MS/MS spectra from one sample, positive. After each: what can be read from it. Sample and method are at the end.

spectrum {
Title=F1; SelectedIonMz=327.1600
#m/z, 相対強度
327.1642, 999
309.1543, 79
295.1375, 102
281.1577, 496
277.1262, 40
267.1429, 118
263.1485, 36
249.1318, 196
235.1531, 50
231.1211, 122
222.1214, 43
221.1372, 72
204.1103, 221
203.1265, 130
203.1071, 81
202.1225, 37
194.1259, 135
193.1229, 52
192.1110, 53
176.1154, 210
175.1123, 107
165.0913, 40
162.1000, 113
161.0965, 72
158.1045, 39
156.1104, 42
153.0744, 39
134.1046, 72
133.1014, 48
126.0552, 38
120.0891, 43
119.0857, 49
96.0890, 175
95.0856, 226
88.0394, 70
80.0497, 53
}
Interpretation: By mass alone: 165.0913 C10H13O2+, 133.1014 C10H13+, 126.0552 C6H8NO2+, 119.0857 C9H11+, 95.0856 C7H11+, 88.0394 C3H6NO2+, 80.0497 C5H6N+. Elutes at 4.4 min.

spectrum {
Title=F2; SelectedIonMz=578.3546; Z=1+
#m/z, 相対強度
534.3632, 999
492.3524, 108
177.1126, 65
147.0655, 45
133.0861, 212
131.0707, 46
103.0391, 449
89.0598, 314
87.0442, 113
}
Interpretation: Ion C27H49N5NaO7+, likely [M+Na]+ of C27H49N5O7; structure open. Another ion of the same compound would help confirm this. Elutes at 4.5 min.
Peaks: 534.3632 = C26H49N5NaO5+ loss of CO2 | 492.3524 = C24H47N5NaO4+ loss of C3H2O3 | 147.0655 = C6H11O4+ | 131.0707 = C6H11O3+ | 103.0391 = C4H7O3+ | 87.0442 = C4H7O2+

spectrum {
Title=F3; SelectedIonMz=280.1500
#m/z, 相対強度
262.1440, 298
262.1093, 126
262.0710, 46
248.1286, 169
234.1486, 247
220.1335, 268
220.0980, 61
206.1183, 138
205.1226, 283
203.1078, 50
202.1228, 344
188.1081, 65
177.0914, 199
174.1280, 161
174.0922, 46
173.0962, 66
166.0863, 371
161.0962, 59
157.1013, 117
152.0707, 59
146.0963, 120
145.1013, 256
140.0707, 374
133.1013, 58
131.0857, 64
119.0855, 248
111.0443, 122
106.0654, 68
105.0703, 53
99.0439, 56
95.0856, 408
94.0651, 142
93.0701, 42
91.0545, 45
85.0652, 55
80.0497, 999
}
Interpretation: By mass alone: 174.1280 C12H16N+, 106.0654 C7H8N+, 105.0703 C8H9+, 99.0439 C5H7O2+, 95.0856 C7H11+, 94.0651 C6H8N+, 85.0652 C5H9O+, 80.0497 C5H6N+. Elutes at 4.5 min.

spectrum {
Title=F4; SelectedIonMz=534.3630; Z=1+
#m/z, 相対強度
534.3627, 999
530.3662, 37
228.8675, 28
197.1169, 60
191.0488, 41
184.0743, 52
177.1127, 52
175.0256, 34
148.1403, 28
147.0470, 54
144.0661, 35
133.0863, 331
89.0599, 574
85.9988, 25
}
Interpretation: By mass alone: 144.0661 C6H10NO3+, 133.0863 C6H13O3+, 89.0599 C4H9O2+. Often a marker: 133.0863 (polyethylene glycol unit), 89.0599 (polyethylene glycol unit); isomers are possible. Elutes at 4.5 min.

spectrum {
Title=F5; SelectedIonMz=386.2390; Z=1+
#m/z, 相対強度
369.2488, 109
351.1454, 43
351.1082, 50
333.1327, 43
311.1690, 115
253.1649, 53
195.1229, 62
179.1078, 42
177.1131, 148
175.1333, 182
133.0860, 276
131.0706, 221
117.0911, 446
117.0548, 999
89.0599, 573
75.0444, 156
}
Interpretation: Best ion formula, uncertain: C16H36NO9+. Elutes at 4.6 min.
Peaks: 253.1649 = C11H25O6+ | 195.1229 = C8H19O5+ | 179.1078 = C11H15O2+ | 177.1131 = C8H17O4+ | 175.1333 = C9H19O3+ | 133.0860 = C6H13O3+ | 131.0706 = C6H11O3+ | 117.0911 = C6H13O2+ | 117.0548 = C5H9O3+ | 89.0599 = C4H9O2+ | 75.0444 = C3H7O2+

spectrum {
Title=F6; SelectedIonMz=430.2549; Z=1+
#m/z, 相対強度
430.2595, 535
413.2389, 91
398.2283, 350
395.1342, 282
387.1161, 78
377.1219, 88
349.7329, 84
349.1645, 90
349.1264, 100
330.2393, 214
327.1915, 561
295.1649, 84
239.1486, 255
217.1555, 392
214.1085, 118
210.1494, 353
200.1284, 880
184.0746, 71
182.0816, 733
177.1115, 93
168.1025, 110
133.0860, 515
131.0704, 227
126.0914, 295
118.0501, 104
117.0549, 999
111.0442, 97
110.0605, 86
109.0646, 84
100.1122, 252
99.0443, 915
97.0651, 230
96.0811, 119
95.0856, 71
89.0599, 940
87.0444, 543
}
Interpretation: Precursor loses CH4O to 398.2283. Ranked ion formulas (unconfirmed): C20H36N3O7+, score 0.69. The first would be C20H35N3O7 as [M+H]+. If C20H36N3O7+: fragment formulas: 398.2283 C19H32N3O6+, 330.2393 C16H32N3O4+, 327.1915 C16H27N2O5+, 295.1649 C15H23N2O4+, 239.1486 C10H23O6+, 217.1555 C10H21N2O3+, 214.1085 C10H16NO4+, 210.1494 C12H20NO2+, 200.1284 C10H18NO3+, 182.0816 C9H12NO3+, 177.1115 C8H17O4+, 168.1025 C9H14NO2+, 133.0860 C6H13O3+, 131.0704 C6H11O3+, 126.0914 C7H12NO+, 118.0501 C4H8NO3+, 117.0549 C5H9O3+, 111.0442 C6H7O2+, 110.0605 C6H8NO+, 109.0646 C7H9O+, 100.1122 C6H14N+, 99.0443 C5H7O2+, 97.0651 C6H9O+, 96.0811 C6H10N+, 95.0856 C7H11+, 89.0599 C4H9O2+, 87.0444 C4H7O2+. Elutes at 4.7 min.

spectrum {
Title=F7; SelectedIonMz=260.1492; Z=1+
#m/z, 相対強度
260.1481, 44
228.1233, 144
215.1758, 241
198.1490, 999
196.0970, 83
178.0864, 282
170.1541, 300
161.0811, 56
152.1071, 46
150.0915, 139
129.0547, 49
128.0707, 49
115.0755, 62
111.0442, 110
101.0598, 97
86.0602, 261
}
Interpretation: Ion C12H22NO5+, likely [M+H]+ of C12H21NO5; structure open. Elutes at 4.8 min.
Peaks: 260.1481 = precursor | 228.1233 = C11H18NO4+ loss of CH4O | 198.1490 = C11H20NO2+ loss of CH2O3 | 196.0970 = C10H14NO3+ loss of C2H8O2 | 178.0864 = C10H12NO2+ loss of C2H10O3 | 170.1541 = C10H20NO+ loss of C2H2O4 | 161.0811 = C7H13O4+ loss of C5H9NO | 152.1071 = C9H14NO+ | 150.0915 = C9H12NO+ | 129.0547 = C6H9O3+ | 128.0707 = C6H10NO2+ | 115.0755 = C6H11O2+ | 111.0442 = C6H7O2+ | 101.0598 = C5H9O2+ | 86.0602 = C4H8NO+
Possible structures for C12H21NO5 [M+H]+ (probability): O=C(O)CCCCCCC(=O)NCCCC(=O)O (in silico), p=10% | other, p=90%

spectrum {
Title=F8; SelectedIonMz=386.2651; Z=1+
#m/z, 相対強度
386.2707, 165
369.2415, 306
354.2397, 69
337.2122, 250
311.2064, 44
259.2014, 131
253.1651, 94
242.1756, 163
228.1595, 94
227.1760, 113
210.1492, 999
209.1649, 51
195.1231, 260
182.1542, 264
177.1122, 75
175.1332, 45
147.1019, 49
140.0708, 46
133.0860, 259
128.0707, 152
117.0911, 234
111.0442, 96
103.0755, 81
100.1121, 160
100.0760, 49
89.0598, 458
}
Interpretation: Ion C19H36N3O5+, likely [M+H]+ of C19H35N3O5; structure open. Elutes at 4.8 min.
Peaks: 354.2397 = C18H32N3O4+ loss of CH4O | 337.2122 = C18H29N2O4+ loss of CH7NO | 259.2014 = C13H27N2O3+ | 242.1756 = C13H24NO3+ | 228.1595 = C12H22NO3+ | 227.1760 = C12H23N2O2+ | 210.1492 = C12H20NO2+ | 209.1649 = C12H21N2O+ | 195.1231 = C8H19O5+ | 182.1542 = C11H20NO+ | 175.1332 = C9H19O3+ | 147.1019 = C7H15O3+ | 140.0708 = C7H10NO2+ | 128.0707 = C6H10NO2+ | 117.0911 = C6H13O2+ | 111.0442 = C6H7O2+ | 103.0755 = C5H11O2+ | 100.1121 = C6H14N+ | 100.0760 = C5H10NO+

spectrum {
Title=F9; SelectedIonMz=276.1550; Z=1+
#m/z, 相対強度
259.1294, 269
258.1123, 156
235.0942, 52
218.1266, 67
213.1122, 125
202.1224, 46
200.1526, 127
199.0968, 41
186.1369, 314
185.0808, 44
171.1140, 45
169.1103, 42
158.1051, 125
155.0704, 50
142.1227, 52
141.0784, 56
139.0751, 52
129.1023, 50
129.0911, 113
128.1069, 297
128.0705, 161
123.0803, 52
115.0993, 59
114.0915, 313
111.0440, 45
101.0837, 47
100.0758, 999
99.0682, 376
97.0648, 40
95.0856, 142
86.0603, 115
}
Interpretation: Ion C11H22N3O5+, likely [M+H]+ of C11H21N3O5; structure open. Elutes at 4.9 min.
Peaks: 259.1294 = C11H19N2O5+ loss of NH3 | 199.0968 = C10H15O4+ loss of CH7N3O | 185.0808 = C9H13O4+ loss of C2H9N3O | 171.1140 = C8H15N2O2+ | 155.0704 = C8H11O3+ | 142.1227 = C8H16NO+ | 139.0751 = C8H11O2+ | 129.1023 = C6H13N2O+ | 129.0911 = C7H13O2+ | 128.1069 = C7H14NO+ | 128.0705 = C6H10NO2+ | 123.0803 = C8H11O+ | 114.0915 = C6H12NO+ | 111.0440 = C6H7O2+ | 100.0758 = C5H10NO+ | 97.0648 = C6H9O+ | 95.0856 = C7H11+ | 86.0603 = C4H8NO+

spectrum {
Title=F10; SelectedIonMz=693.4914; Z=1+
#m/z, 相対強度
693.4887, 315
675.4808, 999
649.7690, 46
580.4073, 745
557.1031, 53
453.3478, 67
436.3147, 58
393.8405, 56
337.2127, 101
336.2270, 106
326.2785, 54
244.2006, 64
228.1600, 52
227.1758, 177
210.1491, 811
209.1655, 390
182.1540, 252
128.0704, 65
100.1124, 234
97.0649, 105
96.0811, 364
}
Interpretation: Best ion formula, uncertain: C36H65N6O7+. Another ion of the same compound would help confirm this. Elutes at 5.0 min.
Peaks: 693.4887 = precursor | 675.4808 = C36H63N6O6+ loss of H2O | 580.4073 = C30H54N5O6+ | 453.3478 = C29H45N2O2+ | 337.2127 = C18H29N2O4+ | 228.1600 = C12H22NO3+ | 227.1758 = C12H23N2O2+ | 210.1491 = C12H20NO2+ | 209.1655 = C12H21N2O+ | 182.1540 = C11H20NO+ | 128.0704 = C6H10NO2+ | 100.1124 = C6H14N+ | 97.0649 = C6H9O+ | 96.0811 = C6H10N+

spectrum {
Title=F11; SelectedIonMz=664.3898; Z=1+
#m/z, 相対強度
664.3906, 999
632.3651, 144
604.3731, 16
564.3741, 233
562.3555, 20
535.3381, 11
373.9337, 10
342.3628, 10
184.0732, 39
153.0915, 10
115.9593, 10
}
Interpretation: Ion C31H55N5NaO9+, likely [M+Na]+ of C31H55N5O9; structure open. Another ion of the same compound would help confirm this. Elutes at 5.0 min.
Peaks: 664.3906 = precursor | 632.3651 = C30H51N5NaO8+ loss of CH4O | 604.3731 = C31H50N5O7+ loss of H5NaO2 | 564.3741 = C27H51N5NaO6+ | 535.3381 = C29H47N2O7+ | 184.0732 = C10H11NNaO+ | 153.0915 = C9H13O2+

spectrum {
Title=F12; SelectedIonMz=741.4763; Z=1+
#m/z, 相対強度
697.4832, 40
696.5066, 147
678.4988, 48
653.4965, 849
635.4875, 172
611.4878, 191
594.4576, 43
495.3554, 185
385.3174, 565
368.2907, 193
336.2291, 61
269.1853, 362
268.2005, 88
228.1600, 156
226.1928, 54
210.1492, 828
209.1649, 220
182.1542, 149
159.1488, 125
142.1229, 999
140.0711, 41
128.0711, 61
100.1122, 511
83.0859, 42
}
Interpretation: By mass alone: 142.1229 C8H16NO+, 128.0711 C6H10NO2+, 100.1122 C6H14N+. Elutes at 5.2 min.

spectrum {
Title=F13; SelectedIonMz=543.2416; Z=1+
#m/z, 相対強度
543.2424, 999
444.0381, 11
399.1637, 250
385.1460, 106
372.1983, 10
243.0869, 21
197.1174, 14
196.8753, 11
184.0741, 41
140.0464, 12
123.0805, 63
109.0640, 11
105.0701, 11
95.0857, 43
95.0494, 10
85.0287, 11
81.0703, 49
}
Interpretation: By mass alone: 123.0805 C8H11O+, 95.0857 C7H11+, 81.0703 C6H9+. Elutes at 5.2 min.

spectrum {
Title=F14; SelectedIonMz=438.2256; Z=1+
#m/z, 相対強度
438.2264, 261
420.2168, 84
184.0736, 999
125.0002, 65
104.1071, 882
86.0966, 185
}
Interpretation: Ion C19H37NO8P+, likely [M+H]+ of C19H36NO8P; structure open. Elutes at 5.2 min.
Peaks: 438.2264 = precursor | 184.0736 = C5H15NO4P+ | 125.0002 = C2H6O4P+ | 104.1071 = C5H14NO+ | 86.0966 = C5H12N+

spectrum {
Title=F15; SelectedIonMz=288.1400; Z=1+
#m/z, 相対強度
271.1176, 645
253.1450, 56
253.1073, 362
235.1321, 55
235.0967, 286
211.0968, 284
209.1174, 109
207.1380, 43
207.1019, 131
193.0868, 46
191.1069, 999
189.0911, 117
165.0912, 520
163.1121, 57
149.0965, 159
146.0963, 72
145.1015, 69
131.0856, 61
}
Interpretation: By mass alone: 163.1121 C11H15O+, 146.0963 C10H12N+, 131.0856 C10H11+. Elutes at 5.3 min.

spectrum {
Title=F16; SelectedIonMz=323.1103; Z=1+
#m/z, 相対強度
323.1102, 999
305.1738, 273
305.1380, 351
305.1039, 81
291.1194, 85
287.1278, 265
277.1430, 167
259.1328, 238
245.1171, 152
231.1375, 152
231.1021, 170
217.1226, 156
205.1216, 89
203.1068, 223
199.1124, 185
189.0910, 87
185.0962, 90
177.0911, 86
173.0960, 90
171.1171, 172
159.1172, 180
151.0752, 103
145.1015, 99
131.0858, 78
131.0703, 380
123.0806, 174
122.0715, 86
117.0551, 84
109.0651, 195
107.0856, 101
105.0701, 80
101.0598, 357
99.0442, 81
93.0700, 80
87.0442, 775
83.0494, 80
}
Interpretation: By mass alone: 171.1171 C13H15+, 159.1172 C12H15+, 145.1015 C11H13+, 131.0858 C10H11+, 131.0703 C6H11O3+, 123.0806 C8H11O+, 122.0715 C6H8N3+, 117.0551 C5H9O3+, 109.0651 C7H9O+, 107.0856 C8H11+, 105.0701 C8H9+, 101.0598 C5H9O2+, 99.0442 C5H7O2+, 93.0700 C7H9+, 87.0442 C4H7O2+, 83.0494 C5H7O+. Ranked ion formulas (unconfirmed): C14H20NaO7+, score 0.09. Elutes at 5.6 min.

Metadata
Species: Pseudo-nitzschia multiseries
MS platform: Q-Exactive
Preparation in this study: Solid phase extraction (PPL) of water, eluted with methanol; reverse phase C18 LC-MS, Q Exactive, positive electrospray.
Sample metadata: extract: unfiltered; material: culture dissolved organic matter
Project: Pseudonitzschia Metabolomes
Accession: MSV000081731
